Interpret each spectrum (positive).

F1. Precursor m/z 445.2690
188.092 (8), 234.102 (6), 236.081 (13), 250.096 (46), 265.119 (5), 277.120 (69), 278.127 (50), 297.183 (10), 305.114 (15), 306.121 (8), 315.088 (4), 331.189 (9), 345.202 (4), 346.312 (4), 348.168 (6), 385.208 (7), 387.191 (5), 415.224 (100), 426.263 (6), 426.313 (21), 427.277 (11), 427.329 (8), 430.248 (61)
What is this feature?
Formula candidates: C23H42O6P+, score 0.67; C25H42KO4+, score 0.13. The first would be C23H41O6P as [M+H]+. If C23H42O6P+: fragment formulas: 415.224 C21H36O6P+, 387.191 C19H32O6P+, 305.114 C13H22O6P+, 297.183 C13H30O5P+, 277.120 C12H22O5P+, 265.119 C11H22O5P+. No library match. tR 4.9 min.

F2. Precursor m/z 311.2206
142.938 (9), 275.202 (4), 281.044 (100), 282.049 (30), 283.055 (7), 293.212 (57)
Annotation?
Ion formula probably C18H31O4+. Another ion of the same compound would help confirm this. Some main peaks are unassigned, so the spectrum may be mixed. tR 4.7 min.

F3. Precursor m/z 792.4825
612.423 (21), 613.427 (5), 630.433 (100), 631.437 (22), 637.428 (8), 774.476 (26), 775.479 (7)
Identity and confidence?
C41H71NNaO12+; most likely C41H71NO12 as [M+Na]+. No structure assigned. tR 4.7 min.
Ranked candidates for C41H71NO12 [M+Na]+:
Burnettramic acid A, CC(CCCCCCCCCC=CCC(O)CCCC(O)CCCCCOC1OC(CO)C(O)C(O)C1O)CC(C)C(O)=C1C(=O)C2CC(O)CN2C1=O (21%)
CC(CCCCCCCC=CCC(O)CCCC(O)CCCCCCCOC1OC(CO)C(O)C(O)C1O)CC(C)C(O)=C1C(=O)C2CC(O)CN2C1=O (4%)
CC(CCCCCCCCC=CCC(O)CCCC(O)CCCCCCCOC1OC(CO)C(O)C(O)C1O)C(C)C(O)=C1C(=O)C2CC(O)CN2C1=O (3%)
none of these (72%)
Fragment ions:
m/z 612.423 C35H59NNaO6+ loss of C6H12O6
m/z 630.433 C35H61NNaO7+ loss of C6H10O5
m/z 637.428 C34H62NaO9+ loss of C7H9NO3
m/z 774.476 C41H69NNaO11+ loss of H2O

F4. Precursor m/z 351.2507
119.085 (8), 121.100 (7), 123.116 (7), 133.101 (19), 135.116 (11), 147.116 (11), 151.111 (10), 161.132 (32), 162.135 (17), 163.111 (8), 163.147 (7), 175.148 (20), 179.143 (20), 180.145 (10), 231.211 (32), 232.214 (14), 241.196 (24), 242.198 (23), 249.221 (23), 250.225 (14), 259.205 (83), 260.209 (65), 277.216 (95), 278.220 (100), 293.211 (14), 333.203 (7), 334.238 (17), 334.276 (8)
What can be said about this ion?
Ion formula probably C21H35O4+. tR 4.9 min.
Fragment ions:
m/z 119.085 C9H11+
m/z 121.100 C9H13+
m/z 123.116 C9H15+
m/z 133.101 C10H13+
m/z 135.116 C10H15+
m/z 147.116 C11H15+
m/z 151.111 C10H15O+
m/z 161.132 C12H17+ loss of C9H18O4
m/z 163.111 C11H15O+ loss of C10H20O3
m/z 163.147 C12H19+ loss of C9H16O4
m/z 175.148 C13H19+ loss of C8H16O4
m/z 179.143 C12H19O+ loss of C9H16O3
m/z 231.211 C17H27+ loss of C4H8O4
m/z 241.196 C18H25+ loss of C3H10O4
m/z 249.221 C17H29O+ loss of C4H6O3
m/z 259.205 C18H27O+ loss of C3H8O3
m/z 277.216 C18H29O2+ loss of C3H6O2
m/z 293.211 C18H29O3+ loss of C3H6O

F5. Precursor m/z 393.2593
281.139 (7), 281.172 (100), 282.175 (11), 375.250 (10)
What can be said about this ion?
C21H38NaO5+; most likely C21H38O5 as [M+Na]+. No structure assigned. tR 4.7 min.
Ranked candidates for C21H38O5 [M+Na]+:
CCCC1OC(=O)C(C)C(O)C(C)CC(C)CCC(=O)C(C)C(O)C1C (13%)
CCC1OC(=O)C(C)C(O)C(C)CC(C)CC(C)C(=O)C(C)C(O)C1C (4%)
none of these (83%)
Fragment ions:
m/z 281.172 C14H26NaO4+ loss of C7H12O
m/z 375.250 C21H36NaO4+ loss of H2O

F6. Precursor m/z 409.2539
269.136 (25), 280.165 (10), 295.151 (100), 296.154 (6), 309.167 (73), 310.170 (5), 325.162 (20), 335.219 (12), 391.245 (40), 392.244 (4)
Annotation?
Ion formula probably C21H38NaO6+. tR 4.8 min.
Fragment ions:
m/z 269.136 C12H22NaO5+ loss of C9H16O
m/z 295.151 C14H24NaO5+ loss of C7H14O
m/z 309.167 C15H26NaO5+ loss of C6H12O
m/z 325.162 C15H26NaO6+ loss of C6H12
m/z 335.219 C18H32NaO4+ loss of C3H6O2
m/z 391.245 C21H36NaO5+ loss of H2O

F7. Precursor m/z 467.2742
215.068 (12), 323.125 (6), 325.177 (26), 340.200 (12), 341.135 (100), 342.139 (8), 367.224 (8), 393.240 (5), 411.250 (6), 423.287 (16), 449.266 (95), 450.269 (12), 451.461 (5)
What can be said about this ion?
Ion formula probably C25H35N6O3+. tR 5.1 min.
Fragment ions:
m/z 215.068 C9H7N6O+
m/z 323.125 C16H15N6O2+ loss of C9H20O
m/z 325.177 C17H21N6O+ loss of C8H14O2
m/z 340.200 C20H26N3O2+ loss of C5H9N3O
m/z 341.135 C16H17N6O3+ loss of C9H18
m/z 367.224 C20H27N6O+ loss of C5H8O2
m/z 393.240 C22H29N6O+ loss of C3H6O2
m/z 411.250 C22H31N6O2+ loss of C3H4O
m/z 423.287 C24H35N6O+ loss of CO2
m/z 449.266 C25H33N6O2+ loss of H2O

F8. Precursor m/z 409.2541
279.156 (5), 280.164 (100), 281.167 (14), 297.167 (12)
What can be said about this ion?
Ion formula probably C21H38NaO6+. tR 4.8 min.
Fragment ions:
m/z 279.156 C14H24NaO4+ loss of C7H14O2
m/z 297.167 C14H26NaO5+ loss of C7H12O

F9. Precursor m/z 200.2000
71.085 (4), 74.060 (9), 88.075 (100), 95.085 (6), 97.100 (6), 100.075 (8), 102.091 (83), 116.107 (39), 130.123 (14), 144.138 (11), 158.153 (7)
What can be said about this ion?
[M+H]+ of C12H25NO; probably Dodecanamide, CCCCCCCCCCCC(N)=O or a near isomer. Class: Fatty Acyls. tR 4.9 min.
Ranked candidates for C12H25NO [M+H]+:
Dodecanamide, CCCCCCCCCCCC(N)=O (82%)
none of these (18%)
Fragment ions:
m/z 71.085 C5H11+ loss of C7H15NO
m/z 74.060 C3H8NO+ loss of C9H18
m/z 88.075 C4H10NO+ loss of C8H16
m/z 95.085 C7H11+ loss of C5H15NO
m/z 97.100 C7H13+ loss of C5H13NO
m/z 100.075 C5H10NO+ loss of C7H16
m/z 102.091 C5H12NO+ loss of C7H14
m/z 116.107 C6H14NO+ loss of C6H12
m/z 130.123 C7H16NO+ loss of C5H10
m/z 144.138 C8H18NO+ loss of C4H8
m/z 158.153 C9H20NO+ loss of C3H6

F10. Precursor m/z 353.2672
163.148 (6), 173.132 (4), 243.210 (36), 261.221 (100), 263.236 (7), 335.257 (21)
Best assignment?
C21H37O4+; most likely C21H36O4 as [M+H]+. No structure assigned. tR 4.7 min.
Fragment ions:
m/z 163.148 C12H19+ loss of C9H18O4
m/z 173.132 C13H17+ loss of C8H20O4
m/z 243.210 C18H27+ loss of C3H10O4
m/z 261.221 C18H29O+ loss of C3H8O3
m/z 263.236 C18H31O+ loss of C3H6O3
m/z 335.257 C21H35O3+ loss of H2O

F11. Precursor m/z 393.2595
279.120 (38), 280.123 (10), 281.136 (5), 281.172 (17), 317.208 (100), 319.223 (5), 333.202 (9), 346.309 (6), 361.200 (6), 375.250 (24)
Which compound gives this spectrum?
C21H38NaO5+; most likely C21H38O5 as [M+Na]+. No structure assigned. This scan alone may not settle the call. tR 4.6 min.
Ranked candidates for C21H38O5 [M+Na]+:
CCCC1OC(=O)C(C)C(O)C(C)CC(C)CCC(=O)C(C)C(O)C1C (10%)
CCC1OC(=O)C(C)C(O)C(C)CC(C)CC(C)C(=O)C(C)C(O)C1C (3%)
none of these (87%)
Fragment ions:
m/z 279.120 C13H20NaO5+ loss of C8H18
m/z 281.136 C13H22NaO5+ loss of C8H16
m/z 281.172 C14H26NaO4+ loss of C7H12O
m/z 317.208 C18H30NaO3+ loss of C3H8O2
m/z 319.223 C18H32NaO3+ loss of C3H6O2
m/z 333.202 C18H30NaO4+ loss of C3H8O
m/z 375.250 C21H36NaO4+ loss of H2O

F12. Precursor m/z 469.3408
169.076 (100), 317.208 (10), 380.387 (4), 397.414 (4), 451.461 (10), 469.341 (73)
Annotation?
Formula candidates: C29H45N2O3+, score 0.18. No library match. tR 5.2 min.

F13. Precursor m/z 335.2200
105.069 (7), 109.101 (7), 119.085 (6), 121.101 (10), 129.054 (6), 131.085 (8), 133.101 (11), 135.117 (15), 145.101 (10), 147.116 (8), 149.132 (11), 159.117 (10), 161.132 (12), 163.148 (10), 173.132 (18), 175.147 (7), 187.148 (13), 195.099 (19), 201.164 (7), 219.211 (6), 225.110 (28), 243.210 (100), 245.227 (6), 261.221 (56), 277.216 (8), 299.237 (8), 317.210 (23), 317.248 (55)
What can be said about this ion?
C20H31O4+; most likely C20H30O4 as [M+H]+. No structure assigned. tR 4.7 min.
Fragment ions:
m/z 105.069 C8H9+
m/z 109.101 C8H13+
m/z 119.085 C9H11+
m/z 121.101 C9H13+
m/z 129.054 C6H9O3+
m/z 131.085 C10H11+
m/z 133.101 C10H13+
m/z 135.117 C10H15+
m/z 145.101 C11H13+ loss of C9H18O4
m/z 147.116 C11H15+ loss of C9H16O4
m/z 149.132 C11H17+ loss of C9H14O4
m/z 159.117 C12H15+ loss of C8H16O4
m/z 161.132 C12H17+ loss of C8H14O4
m/z 163.148 C12H19+ loss of C8H12O4
m/z 173.132 C13H17+ loss of C7H14O4
m/z 175.147 C13H19+ loss of C7H12O4
m/z 187.148 C14H19+ loss of C6H12O4
m/z 201.164 C15H21+ loss of C5H10O4
m/z 219.211 C16H27+ loss of C4H4O4
m/z 243.210 C18H27+ loss of C2H4O4
m/z 245.227 C18H29+ loss of C2H2O4
m/z 261.221 C18H29O+ loss of C2H2O3
m/z 277.216 C18H29O2+ loss of C2H2O2
m/z 317.210 C20H29O3+ loss of H2O

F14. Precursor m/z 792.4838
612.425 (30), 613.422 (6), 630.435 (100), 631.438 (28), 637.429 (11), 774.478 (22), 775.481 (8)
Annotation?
C41H71NNaO12+; most likely C41H71NO12 as [M+Na]+. No structure assigned. tR 4.7 min.
Ranked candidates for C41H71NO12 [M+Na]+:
Burnettramic acid A, CC(CCCCCCCCCC=CCC(O)CCCC(O)CCCCCOC1OC(CO)C(O)C(O)C1O)CC(C)C(O)=C1C(=O)C2CC(O)CN2C1=O (21%)
CC(CCCCCCCC=CCC(O)CCCC(O)CCCCCCCOC1OC(CO)C(O)C(O)C1O)CC(C)C(O)=C1C(=O)C2CC(O)CN2C1=O (4%)
CC(CCCCCCCCC=CCC(O)CCCC(O)CCCCCCCOC1OC(CO)C(O)C(O)C1O)C(C)C(O)=C1C(=O)C2CC(O)CN2C1=O (3%)
none of these (72%)
Fragment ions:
m/z 774.478 C41H69NNaO11+ loss of H2O

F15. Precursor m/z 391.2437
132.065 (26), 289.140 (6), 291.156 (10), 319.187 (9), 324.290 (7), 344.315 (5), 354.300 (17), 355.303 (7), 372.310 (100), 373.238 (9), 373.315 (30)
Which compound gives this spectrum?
Ion formula probably C21H36NaO5+. Another ion of the same compound would help confirm this. Some main peaks are unassigned, so the spectrum may be mixed. tR 4.8 min.

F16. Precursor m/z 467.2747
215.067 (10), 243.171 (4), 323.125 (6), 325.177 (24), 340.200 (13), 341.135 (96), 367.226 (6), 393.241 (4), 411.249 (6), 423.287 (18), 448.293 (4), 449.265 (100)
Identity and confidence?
Ion formula probably C25H35N6O3+. tR 5.1 min.
Fragment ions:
m/z 215.067 C9H7N6O+
m/z 323.125 C16H15N6O2+ loss of C9H20O
m/z 325.177 C17H21N6O+ loss of C8H14O2
m/z 340.200 C18H24N6O+•
m/z 341.135 C16H17N6O3+ loss of C9H18
m/z 411.249 C22H31N6O2+ loss of C3H4O
m/z 423.287 C24H35N6O+ loss of CO2
m/z 449.265 C25H33N6O2+ loss of H2O

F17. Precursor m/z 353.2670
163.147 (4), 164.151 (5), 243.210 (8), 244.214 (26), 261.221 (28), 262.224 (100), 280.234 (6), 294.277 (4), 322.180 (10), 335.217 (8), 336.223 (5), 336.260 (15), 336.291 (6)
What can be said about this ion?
Ion formula probably C21H37O4+. Some main peaks are unassigned, so the spectrum may be mixed. tR 4.7 min.

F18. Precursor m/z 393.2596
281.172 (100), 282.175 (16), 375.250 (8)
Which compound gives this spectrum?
C21H38NaO5+; most likely C21H38O5 as [M+Na]+. No structure assigned. tR 4.7 min.
Ranked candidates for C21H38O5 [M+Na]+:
CCCC1OC(=O)C(C)C(O)C(C)CC(C)CCC(=O)C(C)C(O)C1C (13%)
CCC1OC(=O)C(C)C(O)C(C)CC(C)CC(C)C(=O)C(C)C(O)C1C (4%)
none of these (83%)
Fragment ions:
m/z 281.172 C14H26NaO4+ loss of C7H12O
m/z 375.250 C21H36NaO4+ loss of H2O

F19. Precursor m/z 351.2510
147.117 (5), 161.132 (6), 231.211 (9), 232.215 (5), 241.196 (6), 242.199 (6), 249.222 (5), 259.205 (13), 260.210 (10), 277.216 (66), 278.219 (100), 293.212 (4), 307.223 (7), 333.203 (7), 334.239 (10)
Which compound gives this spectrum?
Ion formula probably C21H35O4+. Some main peaks are unassigned, so the spectrum may be mixed. tR 5.0 min.

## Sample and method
Sample origin: Aspergillus sp. 3G and Phellinus noxius
MS platform: LTQ Orbitrap Elite
Preparation in this study: Coculture extract analysed by LC-MS/MS on an LTQ Orbitrap Elite in positive mode.
Treatment: co-culture with Phellinus noxius
Method: positive mode, LTQ Orbitrap Elite
Strain: 3G
Data set: Aspergillus 3G cocultured with Phellinus noxius
